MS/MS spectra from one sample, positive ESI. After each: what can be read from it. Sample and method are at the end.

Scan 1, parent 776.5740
73.0286 Th, 32; 87.0440 Th, 147 [C4H7O2+]; 89.0597 Th, 999 [C4H9O2+]; 131.0704 Th, 38; 133.0858 Th, 670 [C6H13O3+]; 138.9446 Th, 32; 165.0146 Th, 35; 177.1118 Th, 210 [C8H17O4+]; 221.1374 Th, 50 [C10H21O5+]; 254.8817 Th, 36; 306.1708 Th, 38; 384.0176 Th, 34; 425.9369 Th, 38; 468.8680 Th, 41
Best ion formula, uncertain: C38H82NO14+. Likely class: Organooxygen compounds. Estimated probability 0.50. Observed at 415 s.
Possible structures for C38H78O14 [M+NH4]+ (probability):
- CCCCCCCCCCCCOCCOCCOCCOCCOCCOCCOCCOCCOCCOCCOCCOCCOCCO (0.42)
- none of these (0.58)

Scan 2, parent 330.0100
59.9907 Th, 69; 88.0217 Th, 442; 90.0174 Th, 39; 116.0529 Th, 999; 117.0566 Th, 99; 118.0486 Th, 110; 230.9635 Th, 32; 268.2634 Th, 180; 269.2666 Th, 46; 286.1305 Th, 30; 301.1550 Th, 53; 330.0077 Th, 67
Ranked ion formulas (unconfirmed): C12H12NO6S2+ 0.27; C14H14Cl2NO2S+ 0.13. Observed at 344 s.

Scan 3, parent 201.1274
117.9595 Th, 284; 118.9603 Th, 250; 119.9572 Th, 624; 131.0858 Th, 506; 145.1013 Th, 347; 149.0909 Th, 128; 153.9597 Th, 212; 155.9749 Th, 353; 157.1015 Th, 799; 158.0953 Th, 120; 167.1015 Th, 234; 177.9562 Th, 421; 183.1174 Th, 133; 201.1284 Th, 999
The ion is C14H17O+. Observed at 399 s.

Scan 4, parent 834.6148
87.0442 Th, 188 [C4H7O2+]; 89.0597 Th, 999 [C4H9O2+]; 117.0916 Th, 35; 131.0701 Th, 39; 133.0858 Th, 613 [C6H13O3+]; 177.1123 Th, 111 [C8H17O4+]
Tentatively CCCCCCCCCCCCCOCCOCCOCCOCCOCCOCCOCCOCCOCCOCCOCCOCCOCCOCCO or a related isomer (C41H84O15, [M+NH4]+). Estimated probability 0.68. Observed at 435 s.
Possible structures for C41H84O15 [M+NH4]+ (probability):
- CCCCCCCCCCCCCOCCOCCOCCOCCOCCOCCOCCOCCOCCOCCOCCOCCOCCOCCO (0.68)
- none of these (0.32)

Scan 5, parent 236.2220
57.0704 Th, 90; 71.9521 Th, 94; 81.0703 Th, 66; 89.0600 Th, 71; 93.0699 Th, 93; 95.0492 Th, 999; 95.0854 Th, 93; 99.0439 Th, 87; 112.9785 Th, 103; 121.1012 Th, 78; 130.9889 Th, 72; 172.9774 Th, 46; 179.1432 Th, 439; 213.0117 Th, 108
The ion is C12H30NO3+. This ion alone may not settle the call. Observed at 349 s.

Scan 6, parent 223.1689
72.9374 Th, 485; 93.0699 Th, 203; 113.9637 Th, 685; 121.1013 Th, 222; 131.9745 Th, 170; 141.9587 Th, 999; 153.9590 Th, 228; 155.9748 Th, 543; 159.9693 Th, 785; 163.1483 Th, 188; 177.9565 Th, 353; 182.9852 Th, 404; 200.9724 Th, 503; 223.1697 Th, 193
Best ion formula, uncertain: C14H23O2+. Some main peaks are unassigned, so the spectrum may be mixed. Observed at 397 s.

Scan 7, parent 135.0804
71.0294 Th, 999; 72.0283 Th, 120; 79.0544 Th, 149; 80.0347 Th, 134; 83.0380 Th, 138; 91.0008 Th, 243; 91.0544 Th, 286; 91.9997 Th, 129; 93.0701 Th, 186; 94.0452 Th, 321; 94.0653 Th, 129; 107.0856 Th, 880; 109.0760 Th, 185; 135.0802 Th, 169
Ion C9H11O+, likely [M+H]+ of C9H10O; structure open. Observed at 342 s.

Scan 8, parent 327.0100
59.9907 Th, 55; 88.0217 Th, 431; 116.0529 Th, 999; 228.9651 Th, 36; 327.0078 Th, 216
Ranked ion formulas (unconfirmed): C12H11N2O5S2+ 0.86. Top candidate: [M+H]+ of C12H10N2O5S2. Assuming C12H11N2O5S2+: fragments: 88.0217 C3H6NS+, 59.9907 CH2NS+. Observed at 343 s.

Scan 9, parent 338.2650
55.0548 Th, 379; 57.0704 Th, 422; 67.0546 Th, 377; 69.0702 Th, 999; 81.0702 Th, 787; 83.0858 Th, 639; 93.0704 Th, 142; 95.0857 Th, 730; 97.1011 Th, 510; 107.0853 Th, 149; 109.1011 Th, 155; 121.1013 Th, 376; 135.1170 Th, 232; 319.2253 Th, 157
Small ions: 135.1170 C10H15+, 121.1013 C9H13+, 109.1011 C8H13+, 107.0853 C8H11+, 97.1011 C7H13+, 95.0857 C7H11+, 93.0704 C7H9+, 83.0858 C6H11+, 81.0702 C6H9+, 69.0702 C5H9+, 67.0546 C5H7+, 57.0704 C4H9+, 55.0548 C4H7+. Observed at 382 s.

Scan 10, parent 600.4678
87.0441 Th, 62 [C4H7O2+]; 89.0597 Th, 999 [C4H9O2+]; 130.0864 Th, 34; 133.0858 Th, 679 [C6H13O3+]; 177.1120 Th, 176 [C8H17O4+]; 221.1390 Th, 30; 415.2539 Th, 123 [C18H39O10+]
[M+NH4]+ of C30H62O10; probably Polidocanol, CCCCCCCCCCCCOCCOCCOCCOCCOCCOCCOCCOCCOCCO or a near isomer. Estimated probability 0.86. Observed at 419 s.
Possible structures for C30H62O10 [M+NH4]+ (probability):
- Polidocanol, CCCCCCCCCCCCOCCOCCOCCOCCOCCOCCOCCOCCOCCO (0.86)
- none of these (0.14)

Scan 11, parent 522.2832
57.0339 Th, 49 [C3H5O+]; 67.0547 Th, 130 [C5H7+]; 69.0703 Th, 152 [C5H9+]; 81.0701 Th, 130 [C6H9+]; 83.0856 Th, 43 [C6H11+]; 95.0858 Th, 138 [C7H11+]; 104.1072 Th, 131 [C5H14NO+]; 107.0855 Th, 39; 109.1011 Th, 51 [C8H13+]; 119.0855 Th, 74 [C9H11+]; 123.1170 Th, 37; 184.0731 Th, 65 [C5H15NO4P+]; 337.2736 Th, 999 [C21H37O3+]; 338.2776 Th, 61
Ion C24H45NO9P+, likely [M+H]+ of C24H44NO9P; structure open. Estimated probability 0.87. Observed at 351 s.

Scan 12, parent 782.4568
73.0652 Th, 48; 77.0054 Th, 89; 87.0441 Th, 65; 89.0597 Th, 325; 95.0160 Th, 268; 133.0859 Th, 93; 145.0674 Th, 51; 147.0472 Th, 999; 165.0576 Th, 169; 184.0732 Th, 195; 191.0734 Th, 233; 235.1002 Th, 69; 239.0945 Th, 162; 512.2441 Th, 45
Small ions: 133.0859 C6H13O3+, 89.0597 C4H9O2+, 87.0441 C4H7O2+. Observed at 433 s.

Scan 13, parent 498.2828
86.0966 Th, 119 [C5H12N+]; 88.0394 Th, 49 [C3H6NO2+]; 104.1070 Th, 35; 124.9998 Th, 57 [C2H6O4P+]; 184.0734 Th, 999 [C5H15NO4P+]; 185.0770 Th, 268; 186.0779 Th, 65; 313.2731 Th, 79 [C19H37O3+]
A weak lead: LPS 16:0, C22H44NO9P, [M+H]+. Estimated probability 0.55. Observed at 370 s.

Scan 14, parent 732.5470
87.0443 Th, 111 [C4H7O2+]; 89.0597 Th, 999 [C4H9O2+]; 130.0867 Th, 33; 133.0858 Th, 663 [C6H13O3+]; 177.1125 Th, 169 [C8H17O4+]; 221.1393 Th, 32
Tentatively CCCCCCCCCCCCOCCOCCOCCOCCOCCOCCOCCOCCOCCOCCOCCOCCO or a related isomer (C36H74O13, [M+NH4]+). Likely class: Organooxygen compounds. Estimated probability 0.59. Observed at 416 s.
Possible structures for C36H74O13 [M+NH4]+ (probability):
- CCCCCCCCCCCCOCCOCCOCCOCCOCCOCCOCCOCCOCCOCCOCCOCCO (0.59)
- CCCCCCCCCCCCC(O)COCCOCCOCCOCCOCCOCCOCCOCCOCCOCCOCCO (0.03)
- none of these (0.38)

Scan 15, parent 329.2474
81.0701 Th, 290 [C6H9+]; 91.0543 Th, 187 [C7H7+]; 95.0855 Th, 241 [C7H11+]; 105.0699 Th, 214 [C8H9+]; 117.0697 Th, 201 [C9H9+]; 119.0857 Th, 196 [C9H11+]; 121.1010 Th, 185 [C9H13+]; 131.0853 Th, 297 [C10H11+]; 133.1011 Th, 207 [C10H13+]; 135.1169 Th, 196 [C10H15+]; 145.1015 Th, 240 [C11H13+]; 159.1168 Th, 292 [C12H15+]; 173.1326 Th, 256 [C13H17+]; 329.2476 Th, 999 [precursor]
Likely the lipid FA 22:5;O (C22H34O3, [M+H-H2O]+). Estimated probability 0.83. Observed at 405 s.

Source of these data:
Sample origin: Mus musculus
MS platform: Q Exactive
Preparation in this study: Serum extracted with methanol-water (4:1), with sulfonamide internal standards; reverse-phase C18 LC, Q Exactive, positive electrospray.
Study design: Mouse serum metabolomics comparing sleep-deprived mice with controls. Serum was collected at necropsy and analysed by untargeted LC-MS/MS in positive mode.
Run details: health: healthy; treatment: control (no sleep deprivation); material: serum; strain: C57BL/6N; method: C18 reverse phase, positive mode, Q Exactive; extract: methanol-water (4:1)
Dataset: ONR Primary - plasma
Tags: sleep, GNPS, plasma, metabolomics
